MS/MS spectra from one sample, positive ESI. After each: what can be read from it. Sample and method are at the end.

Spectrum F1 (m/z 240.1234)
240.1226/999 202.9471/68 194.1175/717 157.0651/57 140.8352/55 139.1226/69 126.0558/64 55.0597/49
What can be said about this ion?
Likely formula C12H17NO4 ([M+H]+, ion C12H18NO4+). Class: Carboxylic acids and derivatives. This scan alone may not settle the call. Confidence 0.92. Eluted at 2.4 min.
Peak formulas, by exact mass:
  126.0558 C6H8NO2+
  157.0651 C11H9O+ (CH9NO3 lost)
  194.1175 C11H16NO2+ (CH2O2 lost)
  240.1226 C12H18NO4+ (precursor)

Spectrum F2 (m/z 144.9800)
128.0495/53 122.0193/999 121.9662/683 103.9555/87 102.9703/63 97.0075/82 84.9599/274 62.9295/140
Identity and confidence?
Likely inorganic or metal-containing ion. Confidence 0.80. Eluted at 2.4 min.

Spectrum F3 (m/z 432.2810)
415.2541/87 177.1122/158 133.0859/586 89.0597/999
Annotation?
[M+NH4]+ of C18H38O10, probably Nonaethylene glycol, OCCOCCOCCOCCOCCOCCOCCOCCOCCO. Class: Organooxygen compounds. Confidence 0.87. Eluted at 2.6 min.
Peak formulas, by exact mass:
  89.0597 C4H9O2+ (piece *CCOCCO)
  133.0859 C6H13O3+ (piece *CCOCCOCCO)
  177.1122 C8H17O4+ (piece *CCOCCOCCOCCO)
  415.2541 C18H39O10+ (NH3 lost)
Ranked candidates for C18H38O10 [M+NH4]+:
  0.87 Nonaethylene glycol, OCCOCCOCCOCCOCCOCCOCCOCCOCCO
  0.13 something else

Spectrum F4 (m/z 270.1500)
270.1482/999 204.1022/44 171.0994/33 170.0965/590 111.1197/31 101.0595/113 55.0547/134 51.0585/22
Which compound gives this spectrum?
Likely formula C17H20NO2 ([M]+, ion C17H20NO2+). Confidence 0.79. Eluted at 2.8 min.
Peak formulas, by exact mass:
  55.0547 C4H7+
  101.0595 C5H9O2+
  170.0965 C12H12N+
  204.1022 C12H14NO2+ (C5H6 lost)
  270.1482 C17H20NO2+ (precursor)
Ranked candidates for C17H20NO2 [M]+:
  0.09 O=C(O)CCCC[n+]1ccc(Cc2ccccc2)cc1 (in silico)
  0.08 O=C(O)CCCC[n+]1cccc(Cc2ccccc2)c1 (in silico)
  0.83 something else

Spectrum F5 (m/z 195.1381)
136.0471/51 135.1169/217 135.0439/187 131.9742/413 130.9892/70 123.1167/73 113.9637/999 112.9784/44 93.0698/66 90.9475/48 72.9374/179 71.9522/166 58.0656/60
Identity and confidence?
Likely formula C12H18O2 ([M+H]+, ion C12H19O2+). Much of the strong signal is not assigned to this ion. Eluted at 2.7 min.

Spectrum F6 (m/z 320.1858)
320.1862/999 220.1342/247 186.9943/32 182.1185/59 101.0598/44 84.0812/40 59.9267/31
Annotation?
Likely formula C18H25NO4 ([M+H]+, ion C18H26NO4+). This scan alone may not settle the call. Confidence 0.83. Eluted at 2.6 min.
Peak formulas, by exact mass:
  84.0812 C5H10N+
  101.0598 C5H9O2+
  182.1185 C10H16NO2+
  220.1342 C13H18NO2+
  320.1862 C18H26NO4+ (precursor)

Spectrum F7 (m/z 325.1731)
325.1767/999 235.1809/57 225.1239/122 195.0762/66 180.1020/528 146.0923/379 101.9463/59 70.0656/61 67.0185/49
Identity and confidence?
By mass alone: 146.0923 C5H12N3O2+, 70.0656 C4H8N+, 67.0185 C4H3O+. Eluted at 2.6 min.

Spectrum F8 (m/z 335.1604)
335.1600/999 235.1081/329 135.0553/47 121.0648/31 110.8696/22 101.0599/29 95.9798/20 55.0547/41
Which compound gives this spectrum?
Likely formula C17H22N2O5 ([M+H]+, ion C17H23N2O5+). This scan alone may not settle the call. Confidence 0.77. Eluted at 2.4 min.
Peak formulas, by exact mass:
  55.0547 C4H7+
  101.0599 C5H9O2+
  121.0648 C8H9O+
  135.0553 C7H7N2O+
  235.1081 C12H15N2O3+
  335.1600 C17H23N2O5+ (precursor)

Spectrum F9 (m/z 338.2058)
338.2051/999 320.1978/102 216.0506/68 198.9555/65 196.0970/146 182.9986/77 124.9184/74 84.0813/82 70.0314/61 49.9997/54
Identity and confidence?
Tentative composition C15H29N3NaO4+. This scan alone may not settle the call. Eluted at 2.8 min.

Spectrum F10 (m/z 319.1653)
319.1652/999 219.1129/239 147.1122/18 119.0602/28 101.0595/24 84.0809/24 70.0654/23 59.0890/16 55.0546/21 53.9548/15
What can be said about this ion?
Tentative composition C17H23N2O4+. This scan alone may not settle the call. Confidence 0.68. Eluted at 2.4 min.
Peak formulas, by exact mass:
  55.0546 C4H7+
  70.0654 C4H8N+
  84.0809 C5H10N+
  101.0595 C5H9O2+
  119.0602 C7H7N2+
  147.1122 C6H15N2O2+
  219.1129 C12H15N2O2+
  319.1652 C17H23N2O4+ (precursor)

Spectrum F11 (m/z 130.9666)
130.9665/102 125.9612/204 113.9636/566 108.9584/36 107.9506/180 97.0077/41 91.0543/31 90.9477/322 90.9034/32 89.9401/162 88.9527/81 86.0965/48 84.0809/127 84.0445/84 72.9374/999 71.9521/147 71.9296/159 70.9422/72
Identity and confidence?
Likely inorganic or metal-containing ion. Confidence 0.80. Eluted at 2.4 min.

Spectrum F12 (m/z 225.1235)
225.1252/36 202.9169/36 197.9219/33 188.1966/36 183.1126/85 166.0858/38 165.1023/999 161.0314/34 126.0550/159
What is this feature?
Likely formula C11H16N2O3 ([M+H]+, ion C11H17N2O3+). Confidence 0.89. Eluted at 2.9 min.
Peak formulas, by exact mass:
  126.0550 C6H8NO2+ (C5H9NO lost)
  165.1023 C9H13N2O+ (C2H4O2 lost)
  183.1126 C9H15N2O2+ (C2H2O lost)
  225.1252 C11H17N2O3+ (precursor)

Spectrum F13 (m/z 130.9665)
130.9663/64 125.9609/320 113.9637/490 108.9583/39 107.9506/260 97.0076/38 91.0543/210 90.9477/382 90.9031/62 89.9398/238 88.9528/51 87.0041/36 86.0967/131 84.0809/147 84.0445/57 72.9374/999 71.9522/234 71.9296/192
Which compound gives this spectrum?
Likely inorganic or metal-containing ion. Confidence 0.80. Eluted at 2.8 min.

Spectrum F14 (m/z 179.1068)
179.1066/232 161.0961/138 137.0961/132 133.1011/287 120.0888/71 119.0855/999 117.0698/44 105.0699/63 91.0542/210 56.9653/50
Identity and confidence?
Likely formula C11H14O2 ([M+H]+, ion C11H15O2+). Confidence 0.79. Eluted at 2.7 min.
Peak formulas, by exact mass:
  91.0542 C7H7+ (C4H8O2 lost)
  105.0699 C8H9+ (C3H6O2 lost)
  117.0698 C9H9+ (C2H6O2 lost)
  119.0855 C9H11+ (C2H4O2 lost)
  133.1011 C10H13+ (CH2O2 lost)
  137.0961 C9H13O+ (C2H2O lost)
  161.0961 C11H13O+ (H2O lost)
  179.1066 C11H15O2+ (precursor)

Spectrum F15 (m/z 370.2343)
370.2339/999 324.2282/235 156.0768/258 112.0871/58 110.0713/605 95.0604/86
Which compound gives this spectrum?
Tentative composition C18H32N3O5+. Class: Carboxylic acids and derivatives. Confidence 0.84. Eluted at 2.6 min.
Peak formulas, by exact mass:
  95.0604 C5H7N2+
  110.0713 C5H8N3+
  112.0871 C5H10N3+
  156.0768 C6H10N3O2+
  324.2282 C17H30N3O3+ (CH2O2 lost)
  370.2339 C18H32N3O5+ (precursor)

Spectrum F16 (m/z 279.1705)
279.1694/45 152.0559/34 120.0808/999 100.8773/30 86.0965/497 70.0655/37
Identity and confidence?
[M+H]+ of C15H22N2O3; a weak lead is H-Leu-Phe-OH, CC(C)CC(N)C(=O)NC(Cc1ccccc1)C(=O)O or something close to it. Confidence 0.51. Eluted at 2.7 min.
Peak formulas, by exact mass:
  86.0965 C5H12N+
  120.0808 C8H10N+
  279.1694 C15H23N2O3+ (precursor)
Ranked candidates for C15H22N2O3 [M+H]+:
  0.51 H-Leu-Phe-OH, CC(C)CC(N)C(=O)NC(Cc1ccccc1)C(=O)O
  0.06 H-Ile-Phe, CCC(C)C(N)C(=O)NC(Cc1ccccc1)C(=O)O
  0.43 something else

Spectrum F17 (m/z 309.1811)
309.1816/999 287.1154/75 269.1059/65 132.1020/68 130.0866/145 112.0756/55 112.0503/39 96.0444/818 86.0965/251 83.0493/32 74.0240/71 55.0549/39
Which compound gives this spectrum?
Tentative composition C16H25N2O4+. This scan alone may not settle the call. Confidence 0.66. Eluted at 2.7 min.
Peak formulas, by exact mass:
  55.0549 C4H7+
  74.0240 C2H4NO2+
  86.0965 C5H12N+
  96.0444 C5H6NO+
  112.0756 C6H10NO+
  130.0866 C6H12NO2+
  132.1020 C6H14NO2+
  309.1816 C16H25N2O4+ (precursor)

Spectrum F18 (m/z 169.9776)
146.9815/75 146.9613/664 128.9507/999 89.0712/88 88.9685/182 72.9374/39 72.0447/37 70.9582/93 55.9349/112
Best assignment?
Likely inorganic or metal-containing ion. Confidence 0.80. Eluted at 2.5 min.

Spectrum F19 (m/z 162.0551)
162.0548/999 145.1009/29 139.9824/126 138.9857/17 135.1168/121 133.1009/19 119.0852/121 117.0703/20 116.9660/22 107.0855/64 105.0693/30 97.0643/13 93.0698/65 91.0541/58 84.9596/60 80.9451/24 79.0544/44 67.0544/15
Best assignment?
Tentative composition C9H8NO2+. This scan alone may not settle the call. Eluted at 2.8 min.

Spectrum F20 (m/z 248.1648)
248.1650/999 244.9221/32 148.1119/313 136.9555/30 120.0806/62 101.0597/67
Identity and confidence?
Likely formula C15H21NO2 ([M+H]+, ion C15H22NO2+). Confidence 0.84. Eluted at 2.4 min.
Peak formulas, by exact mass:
  101.0597 C5H9O2+
  120.0806 C8H10N+
  148.1119 C10H14N+
  248.1650 C15H22NO2+ (precursor)

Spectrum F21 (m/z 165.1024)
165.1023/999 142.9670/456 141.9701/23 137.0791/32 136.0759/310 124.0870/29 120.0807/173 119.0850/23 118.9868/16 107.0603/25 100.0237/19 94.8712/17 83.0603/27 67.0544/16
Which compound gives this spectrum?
Tentative composition C9H13N2O+. Confidence 0.87. Eluted at 2.9 min.
Peak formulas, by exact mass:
  83.0603 C4H7N2+ (C5H6O lost)
  107.0603 C6H7N2+ (C3H6O lost)
  120.0807 C8H10N+ (CH3NO lost)
  136.0759 C8H10NO+ (CH3N lost)
  165.1023 C9H13N2O+ (precursor)
Ranked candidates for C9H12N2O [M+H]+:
  0.21 NC(=O)C(N)Cc1ccccc1
  0.05 Kynuramine, NCCC(=O)c1ccccc1N
  0.74 something else

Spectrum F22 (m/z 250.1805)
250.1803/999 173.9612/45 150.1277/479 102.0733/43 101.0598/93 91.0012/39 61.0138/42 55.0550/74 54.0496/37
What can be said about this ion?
Tentative composition C15H24NO2+. Confidence 0.64. Eluted at 2.5 min.
Peak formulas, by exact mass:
  55.0550 C4H7+
  101.0598 C5H9O2+
  150.1277 C10H16N+
  250.1803 C15H24NO2+ (precursor)

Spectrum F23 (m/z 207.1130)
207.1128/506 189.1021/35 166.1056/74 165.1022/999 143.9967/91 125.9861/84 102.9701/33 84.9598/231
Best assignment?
Likely formula C11H14N2O2 ([M+H]+, ion C11H15N2O2+). Confidence 0.72. Eluted at 2.9 min.
Peak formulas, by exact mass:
  165.1022 C9H13N2O+ (C2H2O lost)
  207.1128 C11H15N2O2+ (precursor)

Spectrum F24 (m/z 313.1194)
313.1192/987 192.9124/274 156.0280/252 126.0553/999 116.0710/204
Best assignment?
Tentative composition C17H17N2O4+. This scan alone may not settle the call. Confidence 0.70. Eluted at 2.8 min.
Peak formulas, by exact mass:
  116.0710 C5H10NO2+
  126.0553 C6H8NO2+
  313.1192 C17H17N2O4+ (precursor)
Ranked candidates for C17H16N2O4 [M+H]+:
  0.12 Calipyridone C, Cc1cc(O)cc(=O)n1C(Cc1c[nH]c2ccccc12)C(=O)O
  0.04 2-(2,6-dihydroxyanilino)-3-(1H-indol-3-yl)propanoic acid, O=C(O)C(Cc1c[nH]c2ccccc12)Nc1c(O)cccc1O
  0.03 Cc1ccc(C(=O)NC(Cc2c[nH]c3ccccc23)C(=O)O)o1
  0.81 something else

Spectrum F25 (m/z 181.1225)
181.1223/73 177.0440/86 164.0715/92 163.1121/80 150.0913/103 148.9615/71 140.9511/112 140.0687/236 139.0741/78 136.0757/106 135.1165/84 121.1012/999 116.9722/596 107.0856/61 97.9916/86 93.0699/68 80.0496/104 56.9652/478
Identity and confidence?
Likely formula C11H16O2 ([M+H]+, ion C11H17O2+). Much of the strong signal is not assigned to this ion. Eluted at 2.6 min.

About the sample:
Organism: Rattus norvegicus
Mass spectrometer: Q Exactive
Method: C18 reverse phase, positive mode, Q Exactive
Extract: 50% MeOH
Material: cecum
Setting: site MI
Study: CMI - SEED - Cecum Metabolomics
Keywords: rat, cecum, SEED, CMI
Repository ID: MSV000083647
